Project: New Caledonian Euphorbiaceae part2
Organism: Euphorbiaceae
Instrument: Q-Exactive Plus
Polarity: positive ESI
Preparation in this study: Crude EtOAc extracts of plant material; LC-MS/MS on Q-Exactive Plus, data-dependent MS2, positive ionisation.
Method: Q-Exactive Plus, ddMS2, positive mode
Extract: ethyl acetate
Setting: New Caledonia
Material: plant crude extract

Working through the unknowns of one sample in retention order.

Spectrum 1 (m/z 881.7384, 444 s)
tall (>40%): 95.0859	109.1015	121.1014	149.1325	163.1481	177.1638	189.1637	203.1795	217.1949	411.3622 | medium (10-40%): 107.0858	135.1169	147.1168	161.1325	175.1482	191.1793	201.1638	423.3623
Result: Small ions: 109.1015 C8H13+, 107.0858 C8H11+, 95.0859 C7H11+.

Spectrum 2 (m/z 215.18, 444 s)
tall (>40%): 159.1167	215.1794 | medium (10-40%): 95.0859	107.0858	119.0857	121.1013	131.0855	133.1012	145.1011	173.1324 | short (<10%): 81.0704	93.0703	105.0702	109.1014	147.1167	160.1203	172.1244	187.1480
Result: Small ions: 131.0855 C10H11+, 119.0857 C9H11+, 109.1014 C8H13+, 107.0858 C8H11+, 105.0702 C8H9+, 95.0859 C7H11+, 93.0703 C7H9+, 81.0704 C6H9+.

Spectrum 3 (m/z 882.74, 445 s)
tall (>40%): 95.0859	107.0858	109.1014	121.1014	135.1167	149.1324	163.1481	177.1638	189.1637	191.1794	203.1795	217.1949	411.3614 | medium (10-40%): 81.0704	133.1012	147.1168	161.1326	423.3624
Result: Best ion formula, uncertain: C60H97O4+. The selected precursor is its M+1 isotope peak. Confidence 0.81.

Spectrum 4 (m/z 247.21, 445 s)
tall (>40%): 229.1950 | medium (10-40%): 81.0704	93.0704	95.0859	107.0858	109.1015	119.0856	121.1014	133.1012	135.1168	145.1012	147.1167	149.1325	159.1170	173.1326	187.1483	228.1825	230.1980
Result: No annotation.

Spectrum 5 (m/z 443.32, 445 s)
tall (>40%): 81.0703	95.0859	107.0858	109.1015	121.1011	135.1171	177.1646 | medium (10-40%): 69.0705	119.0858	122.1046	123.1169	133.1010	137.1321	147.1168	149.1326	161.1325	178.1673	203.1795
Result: Small ions: 137.1321 C10H17+, 119.0858 C9H11+, 109.1015 C8H13+, 107.0858 C8H11+, 95.0859 C7H11+, 81.0703 C6H9+, 69.0705 C5H9+.

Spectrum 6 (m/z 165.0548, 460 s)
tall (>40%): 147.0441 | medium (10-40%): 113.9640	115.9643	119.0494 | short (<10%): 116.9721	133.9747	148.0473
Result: No annotation.

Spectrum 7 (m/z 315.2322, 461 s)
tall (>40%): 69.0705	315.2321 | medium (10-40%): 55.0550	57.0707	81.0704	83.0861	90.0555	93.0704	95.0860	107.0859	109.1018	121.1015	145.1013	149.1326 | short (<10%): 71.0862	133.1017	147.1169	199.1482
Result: Small ions: 109.1018 C8H13+, 107.0859 C8H11+, 95.0860 C7H11+, 93.0704 C7H9+, 90.0555 C3H8NO2+, 83.0861 C6H11+, 81.0704 C6H9+, 71.0862 C5H11+, 69.0705 C5H9+, 57.0707 C4H9+, 55.0550 C4H7+.

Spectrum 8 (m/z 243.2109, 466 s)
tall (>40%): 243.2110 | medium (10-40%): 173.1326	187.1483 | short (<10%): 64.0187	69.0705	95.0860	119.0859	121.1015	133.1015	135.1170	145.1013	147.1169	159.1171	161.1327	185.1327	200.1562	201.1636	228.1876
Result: Small ions: 119.0859 C9H11+, 95.0860 C7H11+, 69.0705 C5H9+.

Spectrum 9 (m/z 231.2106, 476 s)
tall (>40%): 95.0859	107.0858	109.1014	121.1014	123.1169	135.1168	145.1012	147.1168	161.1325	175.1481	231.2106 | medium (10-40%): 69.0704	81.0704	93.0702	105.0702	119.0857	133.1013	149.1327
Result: Small ions: 119.0857 C9H11+, 109.1014 C8H13+, 107.0858 C8H11+, 105.0702 C8H9+, 95.0859 C7H11+, 93.0702 C7H9+, 81.0704 C6H9+, 69.0704 C5H9+.

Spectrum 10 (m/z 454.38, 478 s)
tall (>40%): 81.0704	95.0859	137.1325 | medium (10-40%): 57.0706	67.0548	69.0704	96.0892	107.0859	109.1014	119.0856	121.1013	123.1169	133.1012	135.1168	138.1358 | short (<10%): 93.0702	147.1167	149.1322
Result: Small ions: 137.1325 C10H17+, 119.0856 C9H11+, 109.1014 C8H13+, 107.0859 C8H11+, 95.0859 C7H11+, 93.0702 C7H9+, 81.0704 C6H9+, 69.0704 C5H9+, 67.0548 C5H7+, 57.0706 C4H9+.

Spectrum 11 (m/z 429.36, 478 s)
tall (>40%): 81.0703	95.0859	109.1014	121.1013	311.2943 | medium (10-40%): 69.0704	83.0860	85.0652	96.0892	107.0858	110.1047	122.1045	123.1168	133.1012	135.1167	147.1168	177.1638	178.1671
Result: Small ions: 109.1014 C8H13+, 107.0858 C8H11+, 95.0859 C7H11+, 85.0652 C5H9O+, 83.0860 C6H11+, 81.0703 C6H9+, 69.0704 C5H9+.

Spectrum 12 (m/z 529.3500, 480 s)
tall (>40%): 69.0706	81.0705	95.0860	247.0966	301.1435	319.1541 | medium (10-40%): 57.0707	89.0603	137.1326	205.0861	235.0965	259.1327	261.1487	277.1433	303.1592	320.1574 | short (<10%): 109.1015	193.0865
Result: Small ions: 137.1326 C10H17+, 109.1015 C8H13+, 95.0860 C7H11+, 89.0603 C4H9O2+, 81.0705 C6H9+, 69.0706 C5H9+, 57.0707 C4H9+.

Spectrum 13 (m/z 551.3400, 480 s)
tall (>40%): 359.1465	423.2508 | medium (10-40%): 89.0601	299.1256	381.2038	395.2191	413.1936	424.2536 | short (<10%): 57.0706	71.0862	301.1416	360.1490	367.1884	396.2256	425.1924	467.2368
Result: Small ions: 89.0601 C4H9O2+, 71.0862 C5H11+, 57.0706 C4H9+. Often a marker: 89.0601 (polyethylene glycol unit); isomers are possible.

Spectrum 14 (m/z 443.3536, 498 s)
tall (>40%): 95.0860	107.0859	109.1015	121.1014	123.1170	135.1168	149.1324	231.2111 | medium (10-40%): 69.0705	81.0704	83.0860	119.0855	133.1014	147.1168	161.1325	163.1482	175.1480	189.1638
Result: Small ions: 119.0855 C9H11+, 109.1015 C8H13+, 107.0859 C8H11+, 95.0860 C7H11+, 83.0860 C6H11+, 81.0704 C6H9+, 69.0705 C5H9+.

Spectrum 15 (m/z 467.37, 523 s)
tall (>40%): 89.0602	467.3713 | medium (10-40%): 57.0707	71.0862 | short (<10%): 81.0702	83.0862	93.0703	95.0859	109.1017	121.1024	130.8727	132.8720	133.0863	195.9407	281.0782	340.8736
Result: Small ions: 109.1017 C8H13+, 95.0859 C7H11+, 93.0703 C7H9+, 89.0602 C4H9O2+, 83.0862 C6H11+, 81.0702 C6H9+, 71.0862 C5H11+, 57.0707 C4H9+. Often a marker: 89.0602 (polyethylene glycol unit); isomers are possible.
